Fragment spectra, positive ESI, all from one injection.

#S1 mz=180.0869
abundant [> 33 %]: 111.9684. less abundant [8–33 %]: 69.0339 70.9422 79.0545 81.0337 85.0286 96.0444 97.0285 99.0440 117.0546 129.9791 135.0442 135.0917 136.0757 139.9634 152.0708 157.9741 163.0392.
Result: Tentative composition C6H14NO5+. Some main peaks are unassigned, so the spectrum may be mixed. RT 0.1 min.

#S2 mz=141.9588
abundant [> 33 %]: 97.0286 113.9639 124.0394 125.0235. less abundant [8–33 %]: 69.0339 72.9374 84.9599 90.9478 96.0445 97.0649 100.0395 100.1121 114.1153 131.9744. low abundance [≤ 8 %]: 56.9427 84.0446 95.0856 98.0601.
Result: Likely iron adduct ion: FeC3H4NO2+. This scan alone may not settle the call. RT 0.2 min.

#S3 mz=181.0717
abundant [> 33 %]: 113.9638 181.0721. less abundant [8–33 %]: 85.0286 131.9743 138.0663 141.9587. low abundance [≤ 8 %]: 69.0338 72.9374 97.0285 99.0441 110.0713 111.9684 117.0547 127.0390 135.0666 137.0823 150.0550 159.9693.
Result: Tentative composition C7H9N4O2+. RT 0.5 min.

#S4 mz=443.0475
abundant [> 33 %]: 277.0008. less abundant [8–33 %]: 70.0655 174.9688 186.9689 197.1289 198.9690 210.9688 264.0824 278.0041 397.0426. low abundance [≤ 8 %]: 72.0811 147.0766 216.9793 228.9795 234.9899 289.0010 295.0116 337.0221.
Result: Mass differences fit CH2O2 to 397.0426. Low-mass fragments fit 147.0766 C5H11N2O3+, 72.0811 C4H10N+, 70.0655 C4H8N+. RT 0.6 min.

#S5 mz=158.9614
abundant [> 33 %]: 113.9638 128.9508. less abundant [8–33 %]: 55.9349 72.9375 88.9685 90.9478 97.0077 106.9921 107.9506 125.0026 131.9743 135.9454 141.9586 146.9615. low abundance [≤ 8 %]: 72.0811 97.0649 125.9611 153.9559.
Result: Likely inorganic or metal-containing ion. RT 0.6 min.

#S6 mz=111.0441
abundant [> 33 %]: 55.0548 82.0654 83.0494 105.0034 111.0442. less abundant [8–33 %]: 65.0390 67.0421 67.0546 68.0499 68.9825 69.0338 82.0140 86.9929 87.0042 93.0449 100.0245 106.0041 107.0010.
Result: Ion C6H7O2+, likely [M+H]+ of C6H6O2; structure open. RT 0.6 min.

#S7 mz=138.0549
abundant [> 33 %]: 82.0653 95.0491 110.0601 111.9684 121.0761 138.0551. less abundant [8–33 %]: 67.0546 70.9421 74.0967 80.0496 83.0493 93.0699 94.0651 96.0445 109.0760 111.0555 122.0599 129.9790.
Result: The ion is C7H8NO2+. RT 0.6 min.

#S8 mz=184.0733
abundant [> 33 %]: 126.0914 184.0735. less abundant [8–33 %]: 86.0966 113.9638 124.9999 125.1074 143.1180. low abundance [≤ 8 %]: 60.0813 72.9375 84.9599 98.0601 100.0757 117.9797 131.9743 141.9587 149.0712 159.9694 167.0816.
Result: The ion is C5H15NO4P+. Some main peaks are unassigned, so the spectrum may be mixed. RT 0.6 min.

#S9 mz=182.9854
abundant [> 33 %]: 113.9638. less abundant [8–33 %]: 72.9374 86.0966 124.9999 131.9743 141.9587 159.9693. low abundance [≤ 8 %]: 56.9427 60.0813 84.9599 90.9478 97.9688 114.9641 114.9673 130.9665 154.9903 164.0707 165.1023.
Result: Likely inorganic or metal-containing ion. RT 0.7 min.

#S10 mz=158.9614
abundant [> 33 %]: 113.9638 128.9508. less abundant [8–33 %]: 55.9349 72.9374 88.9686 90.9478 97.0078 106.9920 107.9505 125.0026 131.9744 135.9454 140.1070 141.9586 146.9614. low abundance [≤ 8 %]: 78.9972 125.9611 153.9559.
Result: Likely inorganic or metal-containing ion. RT 0.7 min.

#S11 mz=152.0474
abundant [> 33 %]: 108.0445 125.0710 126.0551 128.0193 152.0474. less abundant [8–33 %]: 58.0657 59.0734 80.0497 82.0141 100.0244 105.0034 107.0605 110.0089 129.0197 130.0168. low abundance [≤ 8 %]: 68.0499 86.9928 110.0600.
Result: Tentative composition C6H11KNO+. Another ion of the same compound would help confirm this. Some main peaks are unassigned, so the spectrum may be mixed. RT 0.7 min.

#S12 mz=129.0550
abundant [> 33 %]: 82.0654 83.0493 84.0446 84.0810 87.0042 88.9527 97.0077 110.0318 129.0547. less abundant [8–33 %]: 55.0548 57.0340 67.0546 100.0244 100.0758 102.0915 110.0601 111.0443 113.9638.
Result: Mass differences fit H2O to 111.0443, CH2O2 to 83.0493, C2H2O3 to 55.0548. Low-mass fragments fit 111.0443 C6H7O2+, 84.0446 C4H6NO+, 83.0493 C5H7O+, 67.0546 C5H7+. RT 0.8 min.

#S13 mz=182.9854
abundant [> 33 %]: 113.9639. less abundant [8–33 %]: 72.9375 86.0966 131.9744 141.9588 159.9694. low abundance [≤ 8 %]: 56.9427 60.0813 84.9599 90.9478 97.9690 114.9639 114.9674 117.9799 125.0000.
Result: Likely inorganic or metal-containing ion. RT 0.9 min.

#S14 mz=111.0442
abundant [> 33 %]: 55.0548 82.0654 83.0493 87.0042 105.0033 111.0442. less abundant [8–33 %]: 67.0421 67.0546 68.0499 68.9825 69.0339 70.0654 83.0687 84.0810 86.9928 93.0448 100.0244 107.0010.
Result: Ion C6H7O2+, likely [M+H]+ of C6H6O2; structure open. RT 1.0 min.

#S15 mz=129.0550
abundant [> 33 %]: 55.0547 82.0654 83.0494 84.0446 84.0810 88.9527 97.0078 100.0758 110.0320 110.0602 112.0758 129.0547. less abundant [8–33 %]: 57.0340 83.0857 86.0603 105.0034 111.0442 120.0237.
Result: Mass differences fit H2O to 111.0442, CH2O2 to 83.0494, C2H2O3 to 55.0547. Low-mass fragments fit 111.0442 C6H7O2+, 84.0446 C4H6NO+, 83.0494 C5H7O+, 57.0340 C3H5O+, 55.0547 C4H7+. RT 1.0 min.

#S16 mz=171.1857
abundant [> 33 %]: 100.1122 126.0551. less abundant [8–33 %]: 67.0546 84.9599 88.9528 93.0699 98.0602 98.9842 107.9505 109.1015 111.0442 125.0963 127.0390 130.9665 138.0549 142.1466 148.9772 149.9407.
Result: Ion C10H23N2+, likely [M+H]+ of C10H22N2; structure open. Some main peaks are unassigned, so the spectrum may be mixed. RT 1.0 min.

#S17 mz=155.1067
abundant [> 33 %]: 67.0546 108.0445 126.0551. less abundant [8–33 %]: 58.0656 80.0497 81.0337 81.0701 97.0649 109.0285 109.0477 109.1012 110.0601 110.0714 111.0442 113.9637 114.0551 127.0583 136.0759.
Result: Ion C9H15O2+, likely [M+H]+ of C9H14O2; structure open. Some main peaks are unassigned, so the spectrum may be mixed. RT 1.0 min.

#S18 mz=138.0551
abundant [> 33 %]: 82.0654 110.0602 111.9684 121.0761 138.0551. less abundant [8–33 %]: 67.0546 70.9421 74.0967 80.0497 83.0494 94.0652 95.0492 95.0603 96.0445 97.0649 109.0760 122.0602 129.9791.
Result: The ion is C7H8NO2+. RT 1.0 min.

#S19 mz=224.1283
abundant [> 33 %]: 93.0700 [C7H9+] 165.0548 [C9H9O3+ (loss of C3H9N)] 224.1284 [C12H18NO3+ precursor]. less abundant [8–33 %]: 58.0657 [C3H8N+] 60.0812 [C3H10N+] 79.0545 [C6H7+] 113.9637 121.0648 [C8H9O+] 136.0759 [C8H10NO+ (loss of C4H8O2)] 151.0393 [C8H7O3+ (loss of C4H11N)] 155.9751 156.9830 177.9560 179.0003 184.0057 200.9728 202.0157. low abundance [≤ 8 %]: 107.0855 [C8H11+].
Result: Tentative composition C12H18NO3+. RT 1.0 min.

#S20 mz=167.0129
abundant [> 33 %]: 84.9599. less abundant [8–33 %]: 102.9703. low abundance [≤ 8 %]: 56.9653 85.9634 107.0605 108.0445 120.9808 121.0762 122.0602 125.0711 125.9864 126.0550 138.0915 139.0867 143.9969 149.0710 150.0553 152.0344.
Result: Likely calcium adduct ion: CaC5H7N2O2+. RT 1.1 min.

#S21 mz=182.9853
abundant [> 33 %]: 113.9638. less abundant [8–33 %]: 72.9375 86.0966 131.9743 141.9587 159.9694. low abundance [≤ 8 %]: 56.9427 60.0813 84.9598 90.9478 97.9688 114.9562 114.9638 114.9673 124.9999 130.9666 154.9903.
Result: Likely inorganic or metal-containing ion. RT 1.1 min.

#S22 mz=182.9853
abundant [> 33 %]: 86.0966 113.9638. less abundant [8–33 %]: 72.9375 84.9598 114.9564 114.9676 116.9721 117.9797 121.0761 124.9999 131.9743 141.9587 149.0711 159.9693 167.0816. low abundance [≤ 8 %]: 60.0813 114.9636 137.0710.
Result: Likely iron adduct ion: FeC5H7N2O2+. RT 1.1 min.

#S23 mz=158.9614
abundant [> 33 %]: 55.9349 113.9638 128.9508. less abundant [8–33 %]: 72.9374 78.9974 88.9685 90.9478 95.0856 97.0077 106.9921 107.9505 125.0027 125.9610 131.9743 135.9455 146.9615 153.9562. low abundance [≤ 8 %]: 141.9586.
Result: Likely inorganic or metal-containing ion. RT 1.1 min.

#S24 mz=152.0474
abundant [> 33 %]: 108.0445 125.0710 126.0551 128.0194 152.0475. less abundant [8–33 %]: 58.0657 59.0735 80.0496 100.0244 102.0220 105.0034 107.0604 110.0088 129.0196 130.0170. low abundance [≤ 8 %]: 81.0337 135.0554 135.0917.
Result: Tentative composition C6H11KNO+. Another ion of the same compound would help confirm this. Some main peaks are unassigned, so the spectrum may be mixed. RT 1.1 min.

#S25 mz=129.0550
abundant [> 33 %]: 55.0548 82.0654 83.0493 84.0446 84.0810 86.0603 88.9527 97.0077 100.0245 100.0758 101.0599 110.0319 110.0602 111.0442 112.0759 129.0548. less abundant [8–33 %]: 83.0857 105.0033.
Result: Mass differences fit H2O to 111.0442, CO to 101.0599, CH2O2 to 83.0493, C2H2O3 to 55.0548. Low-mass fragments fit 111.0442 C6H7O2+, 101.0599 C5H9O2+, 84.0446 C4H6NO+, 83.0493 C5H7O+. RT 1.2 min.

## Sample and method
Source: Homo sapiens
Instrument: Q Exactive
Study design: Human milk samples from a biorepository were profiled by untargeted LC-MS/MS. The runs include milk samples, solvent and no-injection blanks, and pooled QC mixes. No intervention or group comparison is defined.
Sample metadata: material: human milk
Tags: Human milk, Breastmilk
MassIVE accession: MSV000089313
